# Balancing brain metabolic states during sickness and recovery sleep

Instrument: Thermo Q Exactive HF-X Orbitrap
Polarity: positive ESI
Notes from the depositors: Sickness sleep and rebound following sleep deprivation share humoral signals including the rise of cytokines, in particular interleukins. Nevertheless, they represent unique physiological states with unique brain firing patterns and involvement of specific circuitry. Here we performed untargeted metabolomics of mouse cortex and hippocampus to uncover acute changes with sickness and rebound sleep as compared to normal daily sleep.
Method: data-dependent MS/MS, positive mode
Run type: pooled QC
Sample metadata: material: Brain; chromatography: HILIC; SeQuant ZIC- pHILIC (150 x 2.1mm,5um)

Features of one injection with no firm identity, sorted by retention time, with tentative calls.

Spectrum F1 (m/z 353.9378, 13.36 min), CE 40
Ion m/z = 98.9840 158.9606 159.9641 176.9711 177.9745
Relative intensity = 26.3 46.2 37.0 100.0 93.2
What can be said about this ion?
Reads as inorganic or metal-containing ion.

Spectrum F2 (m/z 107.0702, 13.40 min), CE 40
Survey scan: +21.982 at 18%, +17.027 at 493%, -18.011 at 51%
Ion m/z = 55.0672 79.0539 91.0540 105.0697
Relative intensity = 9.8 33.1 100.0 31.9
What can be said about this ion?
Ion C4H11O3+, likely [M+H]+ of C4H10O3; structure open. Much of the strong signal is not assigned to this ion.

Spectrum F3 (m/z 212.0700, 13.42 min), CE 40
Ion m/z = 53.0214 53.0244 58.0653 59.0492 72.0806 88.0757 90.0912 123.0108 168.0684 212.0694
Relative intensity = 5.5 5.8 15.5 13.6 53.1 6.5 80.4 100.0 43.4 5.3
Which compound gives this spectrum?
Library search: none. Formula: undetermined. Small ions: 90.0912 C4H12NO+, 88.0757 C4H10NO+, 72.0806 C4H10N+, 59.0492 C3H7O+, 58.0653 C3H8N+. The spectrum may be mixed.

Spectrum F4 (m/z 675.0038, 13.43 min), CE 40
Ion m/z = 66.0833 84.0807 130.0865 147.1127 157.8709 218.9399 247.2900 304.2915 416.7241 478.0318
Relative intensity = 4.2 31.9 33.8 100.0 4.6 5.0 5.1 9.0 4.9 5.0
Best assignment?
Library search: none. Formula: undetermined. Small ions: 147.1127 C6H15N2O2+, 130.0865 C6H12NO2+, 84.0807 C5H10N+. Often a marker: 84.0807 (lysine or pipecolate immonium); isomers are possible.

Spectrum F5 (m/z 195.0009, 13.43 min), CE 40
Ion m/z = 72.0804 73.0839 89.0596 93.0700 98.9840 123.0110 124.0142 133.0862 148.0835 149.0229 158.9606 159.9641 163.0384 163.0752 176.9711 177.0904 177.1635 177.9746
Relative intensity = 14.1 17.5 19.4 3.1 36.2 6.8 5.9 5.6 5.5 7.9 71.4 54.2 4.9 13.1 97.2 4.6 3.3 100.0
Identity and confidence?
The ion is CH10NO6P2+. What was isolated is the M+1 isotope of that ion. The spectrum may be mixed.

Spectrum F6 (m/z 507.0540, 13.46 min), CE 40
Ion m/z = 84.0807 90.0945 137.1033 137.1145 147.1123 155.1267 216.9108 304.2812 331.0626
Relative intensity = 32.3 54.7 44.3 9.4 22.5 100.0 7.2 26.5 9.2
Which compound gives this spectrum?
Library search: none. Formula: undetermined. Small ions: 147.1123 C6H15N2O2+, 84.0807 C5H10N+. Often a marker: 84.0807 (lysine or pipecolate immonium); isomers are possible.

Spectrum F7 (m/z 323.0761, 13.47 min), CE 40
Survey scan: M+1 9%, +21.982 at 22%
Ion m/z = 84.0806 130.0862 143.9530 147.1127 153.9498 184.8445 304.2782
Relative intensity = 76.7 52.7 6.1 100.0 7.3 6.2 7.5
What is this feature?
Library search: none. Formula: undetermined. Small ions: 147.1127 C6H15N2O2+, 130.0862 C6H12NO2+, 84.0806 C5H10N+. Often a marker: 84.0806 (lysine or pipecolate immonium); isomers are possible.

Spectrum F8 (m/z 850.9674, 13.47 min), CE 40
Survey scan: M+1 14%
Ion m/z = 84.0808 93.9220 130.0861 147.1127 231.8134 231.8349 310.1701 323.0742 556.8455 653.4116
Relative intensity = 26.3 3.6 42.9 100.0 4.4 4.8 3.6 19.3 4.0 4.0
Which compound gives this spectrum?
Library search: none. Formula: undetermined. Small ions: 147.1127 C6H15N2O2+, 130.0861 C6H12NO2+, 84.0808 C5H10N+. Often a marker: 84.0808 (lysine or pipecolate immonium); isomers are possible.

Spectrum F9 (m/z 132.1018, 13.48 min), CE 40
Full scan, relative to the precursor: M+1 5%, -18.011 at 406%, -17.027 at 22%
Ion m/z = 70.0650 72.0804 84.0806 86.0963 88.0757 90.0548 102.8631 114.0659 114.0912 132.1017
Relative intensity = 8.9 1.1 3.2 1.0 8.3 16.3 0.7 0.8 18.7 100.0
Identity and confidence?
[M+H]+ of C6H13NO2; a weak lead is 4-(2-Hydroxyethyl)morpholine, OCCN1CCOCC1 or something close to it.
Peaks: 132.1017 = C6H14NO2+ precursor; 114.0912 = C6H12NO+; 90.0548 = C3H8NO2+; 88.0757 = C4H10NO+; 86.0963 = C5H12N+; 84.0806 = C5H10N+; 72.0804 = C4H10N+; 70.0650 = C4H8N+
Ranked candidates for C6H13NO2 [M+H]+: 4-(2-Hydroxyethyl)morpholine, OCCN1CCOCC1 (0.53); not listed (0.47)

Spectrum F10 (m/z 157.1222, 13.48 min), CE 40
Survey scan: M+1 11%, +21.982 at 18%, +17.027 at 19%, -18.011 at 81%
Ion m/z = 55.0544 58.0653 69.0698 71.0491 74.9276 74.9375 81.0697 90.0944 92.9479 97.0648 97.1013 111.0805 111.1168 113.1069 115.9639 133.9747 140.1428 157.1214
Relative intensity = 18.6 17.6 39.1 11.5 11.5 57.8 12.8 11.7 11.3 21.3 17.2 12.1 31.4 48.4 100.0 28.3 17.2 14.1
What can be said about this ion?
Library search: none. Formula: undetermined. Mass differences fit CH2O2 to 111.1168, C2H6O to 111.0805, C2H4O2 to 97.1013. Small ions: 113.1069 C6H13N2+, 111.1168 C8H15+, 111.0805 C7H11O+, 97.1013 C7H13+, 97.0648 C6H9O+, 81.0697 C6H9+, 71.0491 C4H7O+, 69.0698 C5H9+, 55.0544 C4H7+.

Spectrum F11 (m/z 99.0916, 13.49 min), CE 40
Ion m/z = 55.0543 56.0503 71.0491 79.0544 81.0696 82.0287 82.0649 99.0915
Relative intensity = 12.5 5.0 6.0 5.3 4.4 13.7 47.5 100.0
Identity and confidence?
Ion formula probably C5H11N2+. The call may need more than this one scan. The spectrum may be mixed.
Peaks: 99.0915 = C5H11N2+ precursor; 82.0649 = C5H8N+; 56.0503 = C3H6N+; 55.0543 = C4H7+
Ranked candidates for C5H10N2 [M+H]+: 5-aminopentanenitrile, N#CCCCCN (0.31); not listed (0.69)

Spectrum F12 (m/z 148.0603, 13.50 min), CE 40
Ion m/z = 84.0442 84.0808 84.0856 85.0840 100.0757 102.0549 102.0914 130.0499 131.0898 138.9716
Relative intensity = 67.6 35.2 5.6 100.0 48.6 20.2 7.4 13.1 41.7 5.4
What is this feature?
The ion is C5H10NO4+. The spectrum may be mixed.

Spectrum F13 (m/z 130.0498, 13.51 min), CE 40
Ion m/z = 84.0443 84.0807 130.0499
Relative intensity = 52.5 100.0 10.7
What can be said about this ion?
The ion is C5H8NO3+. The spectrum may be mixed.

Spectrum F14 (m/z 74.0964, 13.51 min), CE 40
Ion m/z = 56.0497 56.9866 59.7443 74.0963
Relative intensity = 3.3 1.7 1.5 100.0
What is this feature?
Ion formula probably C4H12N+. A better scan would help confirm this.

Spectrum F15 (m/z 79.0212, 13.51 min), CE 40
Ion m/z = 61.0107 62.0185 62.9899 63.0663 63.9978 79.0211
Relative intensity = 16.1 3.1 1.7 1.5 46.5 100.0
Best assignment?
Likely Dimethyl sulfoxide, C[S+](C)[O-] or a close isomer (C2H6OS, [M+H]+).
Peaks: 79.0211 = C2H7OS+ precursor; 61.0107 = C2H5S+
Ranked candidates for C2H6OS [M+H]+: Dimethyl sulfoxide, C[S+](C)[O-] (0.45); not listed (0.55)

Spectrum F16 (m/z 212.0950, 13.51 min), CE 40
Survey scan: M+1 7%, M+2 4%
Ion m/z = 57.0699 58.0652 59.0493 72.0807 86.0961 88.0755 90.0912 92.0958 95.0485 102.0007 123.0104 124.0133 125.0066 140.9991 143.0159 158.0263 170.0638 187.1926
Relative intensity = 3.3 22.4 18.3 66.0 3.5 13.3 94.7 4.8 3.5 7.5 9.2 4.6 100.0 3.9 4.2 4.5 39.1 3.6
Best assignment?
Ion C7H18NO4S+, likely [M+H]+ of C7H17NO4S; structure open. Likely class: Organic sulfonic acids and derivatives.
Peaks: 123.0104 = C3H7O3S+; 102.0007 = C3H4NOS+; 90.0912 = C4H12NO+; 88.0755 = C4H10NO+; 72.0807 = C4H10N+; 59.0493 = C3H7O+; 58.0652 = C3H8N+
Ranked candidates for C7H17NO4S [M+H]+: C[N+](C)(CCO)CCCS(=O)(=O)[O-] (0.34); CCN(CCO)CCCS(=O)(=O)O (in silico) (0.04); not listed (0.62)

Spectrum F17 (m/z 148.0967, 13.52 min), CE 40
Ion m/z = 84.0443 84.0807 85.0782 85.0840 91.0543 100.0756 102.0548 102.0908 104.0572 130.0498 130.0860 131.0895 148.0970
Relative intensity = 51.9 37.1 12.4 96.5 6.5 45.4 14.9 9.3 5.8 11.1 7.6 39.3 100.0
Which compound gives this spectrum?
The ion is C6H14NO3+. This ion alone may not settle the call. The spectrum may be mixed.

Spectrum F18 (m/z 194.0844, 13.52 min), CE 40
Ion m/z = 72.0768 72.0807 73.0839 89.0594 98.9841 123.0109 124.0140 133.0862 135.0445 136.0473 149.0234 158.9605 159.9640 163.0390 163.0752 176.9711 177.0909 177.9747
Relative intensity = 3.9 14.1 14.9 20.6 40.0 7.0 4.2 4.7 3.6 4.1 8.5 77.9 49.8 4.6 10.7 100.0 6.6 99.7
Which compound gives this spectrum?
The ion is C7H16NO3S+. This ion alone may not settle the call. Much of the strong signal is not assigned to this ion. The spectrum may be mixed.

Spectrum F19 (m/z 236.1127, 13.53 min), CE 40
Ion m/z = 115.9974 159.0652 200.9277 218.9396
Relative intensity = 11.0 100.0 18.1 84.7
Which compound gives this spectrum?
Likely triacetin, CC(=O)OCC(COC(C)=O)OC(C)=O or a close isomer (C9H14O6, [M+NH4]+).
Peaks: 159.0652 = C7H11O4+
Ranked candidates for C9H14O6 [M+NH4]+: triacetin, CC(=O)OCC(COC(C)=O)OC(C)=O (0.40); 1,1-diacetyloxypropan-2-yl acetate, CC(=O)OC(C)C(OC(C)=O)OC(C)=O (0.07); not listed (0.53)

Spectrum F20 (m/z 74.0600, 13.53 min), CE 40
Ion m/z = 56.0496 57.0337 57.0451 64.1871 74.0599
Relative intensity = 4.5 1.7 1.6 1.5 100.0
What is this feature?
Ion C3H8NO+, likely [M+H]+ of C3H7NO; structure open. The spectrum may be mixed.
Peaks: 74.0599 = C3H8NO+ precursor; 57.0337 = C3H5O+; 56.0496 = C3H6N+
Ranked candidates for C3H7NO [M+H]+: Aminoacetone, CC(=O)CN (0.51); not listed (0.49)

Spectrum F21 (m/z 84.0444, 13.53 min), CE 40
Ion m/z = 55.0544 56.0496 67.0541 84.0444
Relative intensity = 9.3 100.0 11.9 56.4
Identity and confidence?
Ion C4H6NO+, likely [M+H]+ of C4H5NO; structure open. The spectrum may be mixed.
Peaks: 84.0444 = C4H6NO+ precursor; 56.0496 = C3H6N+

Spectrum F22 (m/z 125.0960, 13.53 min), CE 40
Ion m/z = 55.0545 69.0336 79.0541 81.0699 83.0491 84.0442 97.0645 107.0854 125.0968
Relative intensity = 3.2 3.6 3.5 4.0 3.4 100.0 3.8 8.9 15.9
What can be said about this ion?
Ion formula probably C8H13O+. The spectrum may be mixed.

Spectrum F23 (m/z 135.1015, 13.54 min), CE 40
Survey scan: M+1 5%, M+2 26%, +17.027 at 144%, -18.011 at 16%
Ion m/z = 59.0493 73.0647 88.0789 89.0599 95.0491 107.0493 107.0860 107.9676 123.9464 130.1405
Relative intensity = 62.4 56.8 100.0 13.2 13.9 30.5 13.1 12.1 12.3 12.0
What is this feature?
Ion C6H15O3+, likely [M+H]+ of C6H14O3; structure open.

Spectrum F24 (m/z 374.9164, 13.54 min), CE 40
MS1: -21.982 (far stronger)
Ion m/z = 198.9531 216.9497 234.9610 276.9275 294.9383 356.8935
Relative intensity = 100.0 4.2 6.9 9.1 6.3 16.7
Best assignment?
Reads as inorganic or metal-containing ion.

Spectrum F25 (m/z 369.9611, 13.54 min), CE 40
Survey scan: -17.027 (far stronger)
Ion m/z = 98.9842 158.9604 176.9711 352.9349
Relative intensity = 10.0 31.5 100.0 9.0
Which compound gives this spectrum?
Reads as inorganic or metal-containing ion.
